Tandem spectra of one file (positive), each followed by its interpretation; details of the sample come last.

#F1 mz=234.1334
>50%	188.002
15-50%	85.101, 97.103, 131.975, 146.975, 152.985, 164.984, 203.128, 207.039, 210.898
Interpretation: No formula scored well. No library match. Retention 347 s.

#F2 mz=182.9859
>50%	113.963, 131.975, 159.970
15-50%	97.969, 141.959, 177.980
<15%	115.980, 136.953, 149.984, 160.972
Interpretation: Likely inorganic or metal-containing ion. Retention 356 s.

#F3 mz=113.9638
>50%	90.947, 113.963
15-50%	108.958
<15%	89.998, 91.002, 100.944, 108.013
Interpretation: Likely inorganic or metal-containing ion. Retention 358 s.

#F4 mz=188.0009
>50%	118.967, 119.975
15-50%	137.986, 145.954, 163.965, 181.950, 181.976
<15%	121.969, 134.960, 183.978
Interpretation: Losses from the precursor: C3H6 to 145.954. No formula scored well. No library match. Retention 355 s.

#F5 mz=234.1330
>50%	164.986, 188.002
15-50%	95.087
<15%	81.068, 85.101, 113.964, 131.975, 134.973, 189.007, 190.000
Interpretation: No formula scored well. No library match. Retention 351 s.

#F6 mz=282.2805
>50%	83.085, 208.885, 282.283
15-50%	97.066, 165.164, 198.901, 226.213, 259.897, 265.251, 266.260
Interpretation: No formula scored well. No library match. Retention 357 s.

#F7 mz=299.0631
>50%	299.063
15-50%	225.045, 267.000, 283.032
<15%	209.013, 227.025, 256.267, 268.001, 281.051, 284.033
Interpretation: No formula scored well. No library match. Retention 349 s.

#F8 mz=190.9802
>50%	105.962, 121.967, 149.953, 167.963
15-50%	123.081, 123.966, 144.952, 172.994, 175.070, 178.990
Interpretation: Likely inorganic or metal-containing ion. A better scan would help confirm this. Retention 348 s.

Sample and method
Acquired on: maXis
Run type: blank
Title: AMG 500 09202016
Repository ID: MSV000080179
